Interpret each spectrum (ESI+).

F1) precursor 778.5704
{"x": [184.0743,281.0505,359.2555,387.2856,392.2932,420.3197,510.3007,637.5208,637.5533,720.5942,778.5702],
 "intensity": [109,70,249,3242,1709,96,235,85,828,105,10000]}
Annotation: Ion formula C45H81NO7P+; adduct and structure open. Retention time: 7.6 min.

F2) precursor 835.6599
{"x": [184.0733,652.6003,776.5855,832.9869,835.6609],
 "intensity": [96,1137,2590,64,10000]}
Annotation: Ion formula C47H93N2NaO6P+; adduct and structure open. Retention time: 7.9 min.

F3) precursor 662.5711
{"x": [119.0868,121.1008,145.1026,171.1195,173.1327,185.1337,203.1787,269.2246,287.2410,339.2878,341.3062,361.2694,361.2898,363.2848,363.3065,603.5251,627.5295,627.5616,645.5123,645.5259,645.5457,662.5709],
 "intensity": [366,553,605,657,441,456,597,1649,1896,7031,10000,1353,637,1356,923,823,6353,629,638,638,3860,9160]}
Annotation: Best ion formula, uncertain: C41H76NO5+. Retention time: 8.1 min.
Peak assignments: 121.1008 C9H13+ | 173.1327 C13H17+ | 185.1337 C14H17+ | 203.1787 C15H23+ | 339.2878 C21H39O3+ | 341.3062 C21H41O3+ | 361.2898 C27H37+ | 363.3065 C27H39+ | 645.5457 C41H73O5+ | 662.5709 precursor

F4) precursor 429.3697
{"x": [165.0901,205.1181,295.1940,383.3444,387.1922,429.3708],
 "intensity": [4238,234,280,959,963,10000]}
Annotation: Ion formula C29H49O2+; adduct and structure open. A better scan would help confirm this. Estimated probability 0.93. Retention time: 8.5 min.
Peak assignments: 165.0901 C10H13O2+ | 429.3708 precursor

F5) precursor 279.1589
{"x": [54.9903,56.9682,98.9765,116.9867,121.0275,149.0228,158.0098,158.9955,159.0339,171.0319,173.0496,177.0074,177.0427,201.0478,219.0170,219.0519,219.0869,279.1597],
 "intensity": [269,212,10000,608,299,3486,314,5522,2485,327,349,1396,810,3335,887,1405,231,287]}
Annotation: Probably not a sample metabolite as such: calcium adduct ion, CaC10H27N2O4+. Estimated probability 0.73. Retention time: 8.6 min.

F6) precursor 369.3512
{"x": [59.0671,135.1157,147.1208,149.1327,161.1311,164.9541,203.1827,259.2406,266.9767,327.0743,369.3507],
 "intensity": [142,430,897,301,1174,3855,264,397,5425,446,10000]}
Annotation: Best ion formula, uncertain: C27H45+. A better scan would help confirm this. Retention time: 8.6 min.

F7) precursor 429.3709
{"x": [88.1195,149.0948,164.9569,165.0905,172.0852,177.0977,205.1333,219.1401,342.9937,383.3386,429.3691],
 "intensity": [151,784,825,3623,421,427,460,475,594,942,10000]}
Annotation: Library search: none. Tentative formulas, best first: C29H49O2+ (score 0.10, explains 22%). Retention time: 8.6 min.

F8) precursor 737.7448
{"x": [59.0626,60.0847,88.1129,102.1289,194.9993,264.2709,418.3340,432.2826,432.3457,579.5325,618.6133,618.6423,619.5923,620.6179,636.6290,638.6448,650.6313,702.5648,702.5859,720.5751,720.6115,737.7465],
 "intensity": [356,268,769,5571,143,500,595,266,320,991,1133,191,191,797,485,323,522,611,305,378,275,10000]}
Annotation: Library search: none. Tentative formulas, best first: C47H97N2O3+ (score 0.16, explains 43%). Small ions: 102.1289 C6H16N+, 88.1129 C5H14N+. Retention time: 8.7 min.

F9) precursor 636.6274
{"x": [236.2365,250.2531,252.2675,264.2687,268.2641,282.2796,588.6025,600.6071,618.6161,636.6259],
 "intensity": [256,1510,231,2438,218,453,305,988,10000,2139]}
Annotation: Tentatively the lipid Cer 41:1;O2 (C41H81NO3, [M+H]+). Estimated probability 0.55. Retention time: 8.8 min.
Peak assignments: 250.2531 C17H32N+ | 264.2687 C18H34N+ | 282.2796 C18H36NO+ | 600.6071 C41H78NO+ | 618.6161 C41H80NO2+ | 636.6259 precursor

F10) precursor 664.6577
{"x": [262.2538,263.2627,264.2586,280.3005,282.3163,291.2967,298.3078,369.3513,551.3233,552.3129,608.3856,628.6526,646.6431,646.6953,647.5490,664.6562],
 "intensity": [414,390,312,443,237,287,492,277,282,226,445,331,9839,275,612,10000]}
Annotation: Ion formula C43H86NO3+; adduct and structure open. A better scan would help confirm this. Retention time: 8.9 min.

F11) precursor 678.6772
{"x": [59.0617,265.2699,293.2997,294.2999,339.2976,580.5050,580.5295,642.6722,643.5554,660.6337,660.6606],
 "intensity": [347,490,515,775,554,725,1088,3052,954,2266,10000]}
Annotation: Reads as inorganic or metal-containing ion. A better scan would help confirm this. Estimated probability 0.71. Retention time: 8.9 min.

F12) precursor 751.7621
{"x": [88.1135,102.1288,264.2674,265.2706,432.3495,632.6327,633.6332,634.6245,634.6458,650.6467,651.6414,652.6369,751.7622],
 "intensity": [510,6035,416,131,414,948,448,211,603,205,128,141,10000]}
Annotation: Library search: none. Tentative formulas, best first: C48H99N2O3+ (score 0.17, explains 56%). Small ions: 102.1288 C6H16N+. Retention time: 9.0 min.

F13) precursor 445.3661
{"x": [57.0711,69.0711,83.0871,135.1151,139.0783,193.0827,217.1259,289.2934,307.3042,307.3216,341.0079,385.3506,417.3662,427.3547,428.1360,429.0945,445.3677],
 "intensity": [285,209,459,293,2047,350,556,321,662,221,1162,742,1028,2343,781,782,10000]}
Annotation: Best ion formula, uncertain: C29H49O3+. Retention time: 9.0 min.

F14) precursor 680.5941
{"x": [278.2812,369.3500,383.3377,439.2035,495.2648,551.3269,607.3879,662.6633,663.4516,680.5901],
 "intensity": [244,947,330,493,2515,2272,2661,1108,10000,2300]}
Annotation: Best ion formula, uncertain: C45H78NO3+. A better scan would help confirm this. Some main peaks are unassigned, so the spectrum may be mixed. Retention time: 9.2 min.

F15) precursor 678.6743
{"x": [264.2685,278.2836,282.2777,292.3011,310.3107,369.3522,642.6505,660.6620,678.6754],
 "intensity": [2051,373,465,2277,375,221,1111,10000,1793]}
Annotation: Tentatively the lipid Cer 44:1;O2 (C44H87NO3, [M+H]+). Estimated probability 0.66. Retention time: 9.3 min.
Peak assignments: 264.2685 C18H34N+ | 282.2777 C18H36NO+ | 292.3011 C20H38N+ | 660.6620 C44H86NO2+ | 678.6754 precursor

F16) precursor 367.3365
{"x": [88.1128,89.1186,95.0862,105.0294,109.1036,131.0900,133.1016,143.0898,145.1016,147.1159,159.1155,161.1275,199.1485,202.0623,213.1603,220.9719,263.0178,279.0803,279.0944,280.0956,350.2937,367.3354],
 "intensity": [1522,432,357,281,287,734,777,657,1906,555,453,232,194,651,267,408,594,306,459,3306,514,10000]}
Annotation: Best ion formula, uncertain: C27H43+. A better scan would help confirm this. Retention time: 9.5 min.

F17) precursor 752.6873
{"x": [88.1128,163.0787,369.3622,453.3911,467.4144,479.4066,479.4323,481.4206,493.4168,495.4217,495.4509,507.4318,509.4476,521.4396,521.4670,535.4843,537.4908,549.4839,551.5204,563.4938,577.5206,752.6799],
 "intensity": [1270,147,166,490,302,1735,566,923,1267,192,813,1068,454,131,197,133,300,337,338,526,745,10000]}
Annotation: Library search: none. No formula scored well. Small ions: 88.1128 C5H14N+. Retention time: 9.7 min.

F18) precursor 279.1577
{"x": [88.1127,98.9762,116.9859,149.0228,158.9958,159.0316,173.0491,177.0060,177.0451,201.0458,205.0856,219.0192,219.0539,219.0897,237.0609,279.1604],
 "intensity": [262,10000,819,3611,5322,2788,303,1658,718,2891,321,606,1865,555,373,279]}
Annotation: Probably not a sample metabolite as such: calcium adduct ion, CaC10H27N2O4+. Estimated probability 0.73. Retention time: 11.4 min.

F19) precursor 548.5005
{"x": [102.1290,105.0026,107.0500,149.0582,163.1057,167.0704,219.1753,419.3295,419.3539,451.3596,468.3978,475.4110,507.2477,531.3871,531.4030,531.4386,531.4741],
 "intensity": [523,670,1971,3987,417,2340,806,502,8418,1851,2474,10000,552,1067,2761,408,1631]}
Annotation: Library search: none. No formula scored well. Precursor loses NH3 to 531.4741. Small ions: 107.0500 C7H7O+. Retention time: 11.6 min.

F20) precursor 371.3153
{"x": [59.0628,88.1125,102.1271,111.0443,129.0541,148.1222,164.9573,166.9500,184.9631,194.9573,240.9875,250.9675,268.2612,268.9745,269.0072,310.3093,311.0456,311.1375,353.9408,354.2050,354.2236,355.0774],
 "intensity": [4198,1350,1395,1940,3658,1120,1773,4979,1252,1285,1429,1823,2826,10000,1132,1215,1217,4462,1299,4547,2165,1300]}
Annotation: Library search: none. No formula scored well. Small ions: 102.1271 C6H16N+, 88.1125 C5H14N+. Retention time: 11.8 min.

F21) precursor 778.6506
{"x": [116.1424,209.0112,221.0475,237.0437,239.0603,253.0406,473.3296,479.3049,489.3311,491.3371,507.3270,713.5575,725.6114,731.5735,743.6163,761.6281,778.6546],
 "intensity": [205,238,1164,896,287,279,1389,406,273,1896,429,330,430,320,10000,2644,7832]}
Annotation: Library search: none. No formula scored well. Precursor loses NH3 to 761.6281, H2O + NH3 to 743.6163. Retention time: 15.0 min.

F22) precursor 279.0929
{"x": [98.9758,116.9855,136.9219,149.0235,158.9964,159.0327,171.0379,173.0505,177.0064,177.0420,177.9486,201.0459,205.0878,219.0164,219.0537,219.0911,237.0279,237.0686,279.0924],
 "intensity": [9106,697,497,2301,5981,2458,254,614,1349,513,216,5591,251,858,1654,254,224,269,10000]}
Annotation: Ion formula C18H16OP+; adduct and structure open. Some main peaks are unassigned, so the spectrum may be mixed. Retention time: 18.0 min.

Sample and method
Organism: Homo sapiens
Study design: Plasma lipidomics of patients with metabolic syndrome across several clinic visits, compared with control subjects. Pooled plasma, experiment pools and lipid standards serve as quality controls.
Time: visit 4
Clinical group: metabolic syndrome
Material: plasma
Project: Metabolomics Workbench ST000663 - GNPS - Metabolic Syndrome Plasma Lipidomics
